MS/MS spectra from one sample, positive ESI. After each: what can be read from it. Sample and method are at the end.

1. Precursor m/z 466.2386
m/z=86.0965 i=2025 ion=C5H12N+; m/z=124.1119 i=1895 ion=C8H14N+; m/z=168.1019 i=4167 ion=C9H14NO2+; m/z=169.1336 i=3245 ion=C9H17N2O+; m/z=181.1333 i=6826 ion=C10H17N2O+; m/z=225.1597 i=10000 ion=C12H21N2O2+; m/z=226.1635 i=1616; m/z=253.1549 i=1277 ion=C13H21N2O3+; m/z=273.1634 i=1450; m/z=279.1710 i=2085
-> C23H36N3O5S+; most likely C23H35N3O5S as [M+H]+. No structure assigned. Elutes at 285 s.

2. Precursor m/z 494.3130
m/z=180.1015 i=5376 ion=C10H14NO2+; m/z=204.0659 i=10000 ion=C11H10NO3+; m/z=245.1541 i=4001 ion=C16H21O2+; m/z=258.1847 i=2878 ion=C17H24NO+; m/z=287.1643 i=4434 ion=C18H23O3+; m/z=312.1958 i=8413; m/z=313.1853 i=3247; m/z=330.2063 i=4922 ion=C20H28NO3+; m/z=331.0818 i=5830; m/z=376.2135 i=1898 ion=C21H30NO5+
-> C27H44NO7+; most likely C27H43NO7 as [M+H]+. No structure assigned. A better scan would help confirm this. Elutes at 280 s.

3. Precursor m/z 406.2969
m/z=159.1169 i=1628 ion=C12H15+; m/z=179.1046 i=1680; m/z=246.1136 i=3118; m/z=331.2103 i=3872; m/z=332.2146 i=1543; m/z=353.2480 i=2607 ion=C24H33O2+ loss of 2 H2O + NH3; m/z=388.2848 i=2471 ion=C24H38NO3+ loss of H2O; m/z=403.2296 i=1528; m/z=404.2336 i=2234; m/z=406.2948 i=10000 ion=C24H40NO4+ precursor
-> Best ion formula, uncertain: C24H40NO4+. Elutes at 259 s.
Chance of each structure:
  3,12-Diketocholanic acid, CC(CCC(=O)O)C1CCC2C3CCC4CC(=O)CCC4(C)C3CC(=O)C12C as [M+NH4]+, p=0.11
  CC(CCC(=O)O)C1CCC2C3C(O)CC4CC(N)CCC4(C)C3CC(=O)C12C as [M+H]+, p=0.05
  other, p=0.84

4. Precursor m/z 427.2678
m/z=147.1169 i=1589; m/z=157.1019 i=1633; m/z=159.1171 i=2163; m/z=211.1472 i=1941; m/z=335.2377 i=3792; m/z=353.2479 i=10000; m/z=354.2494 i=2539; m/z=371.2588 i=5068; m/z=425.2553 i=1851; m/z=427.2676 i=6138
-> Small ions: 157.1019 C12H13+. Elutes at 280 s.

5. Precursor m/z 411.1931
m/z=117.0335 i=500 ion=C8H5O+; m/z=145.0281 i=4011 ion=C9H5O2+; m/z=146.0312 i=495; m/z=147.0434 i=4380 ion=C9H7O2+ coumaroyl acylium; m/z=149.0599 i=451 ion=C9H9O2+; m/z=177.0546 i=10000 ion=C10H9O3+ feruloyl acylium; m/z=178.0582 i=1207; m/z=218.1182 i=490 ion=C13H16NO2+ (*CCCCNC(=O)C=Cc1ccc(O)cc1); m/z=235.1440 i=769 ion=C13H19N2O2+ (*NCCCCNC(=O)C=Cc1ccc(O)cc1); m/z=265.1541 i=575 ion=C14H21N2O3+
-> [M+H]+ of C23H26N2O5, probably COc1cc(C=CC(=O)NCCCCNC(=O)C=Cc2ccc(O)cc2)ccc1O. Elutes at 250 s.
Chance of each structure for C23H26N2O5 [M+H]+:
  COc1cc(C=CC(=O)NCCCCNC(=O)C=Cc2ccc(O)cc2)ccc1O, p=0.72
  Coumaroyl feruloylputrescine, COc1cc(C=CC(=O)N(CCCCN)C(=O)C=Cc2ccc(O)cc2)ccc1O, p=0.04
  other, p=0.24

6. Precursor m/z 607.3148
m/z=124.0752 i=461 ion=C7H10NO+; m/z=164.0703 i=363; m/z=180.1019 i=10000 ion=C10H14NO2+; m/z=181.1049 i=1051; m/z=182.0811 i=855 ion=C9H12NO3+; m/z=287.1395 i=536 ion=C16H19N2O3+; m/z=303.1705 i=3787 ion=C17H23N2O3+; m/z=304.1755 i=723; m/z=482.2315 i=663; m/z=484.2440 i=681
-> C33H43N4O7+; most likely C33H42N4O7 as [M+H]+. No structure assigned. Elutes at 280 s.

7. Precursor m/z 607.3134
m/z=120.0825 i=316; m/z=124.0759 i=520 ion=C7H10NO+; m/z=180.1018 i=10000 ion=C10H14NO2+; m/z=181.1047 i=1089; m/z=182.0828 i=560 ion=C9H12NO3+; m/z=257.1655 i=453 ion=C16H21N2O+; m/z=301.1549 i=318; m/z=303.1704 i=4519 ion=C17H23N2O3+; m/z=304.1723 i=1083; m/z=347.1593 i=339
-> C33H43N4O7+; most likely C33H42N4O7 as [M+H]+. No structure assigned. Elutes at 272 s.

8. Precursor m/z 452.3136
m/z=95.0607 i=379 ion=C5H7N2+; m/z=110.0715 i=4312 ion=C5H8N3+; m/z=111.0746 i=447; m/z=156.0764 i=3232 ion=C6H10N3O2+; m/z=406.3063 i=3000 ion=C23H40N3O3+ loss of CH2O2; m/z=407.3091 i=1212; m/z=408.3207 i=546 ion=C23H42N3O3+ loss of CO2; m/z=414.3390 i=553; m/z=415.3376 i=465; m/z=452.3120 i=10000 ion=C24H42N3O5+ precursor
-> C24H42N3O5+; most likely C24H41N3O5 as [M+H]+. No structure assigned. Elutes at 270 s.
Chance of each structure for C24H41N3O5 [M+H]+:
  O=C(O)CCCCCCCCCCCCCCCCC(=O)NC(Cc1cnc[nH]1)C(=O)O (in silico), p=0.12
  O=C(CCCCCCCC1OC1CCCCCCCCO)NC(Cc1cnc[nH]1)C(=O)O (in silico), p=0.04
  other, p=0.84

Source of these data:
Organism: Mus musculus
Acquired on: maXis
Preparation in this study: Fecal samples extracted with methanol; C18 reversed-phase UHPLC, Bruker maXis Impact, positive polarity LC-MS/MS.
Extract: methanol
Method: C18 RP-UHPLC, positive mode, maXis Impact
Material: feces
Title: SEED Mouse Fecal
Repository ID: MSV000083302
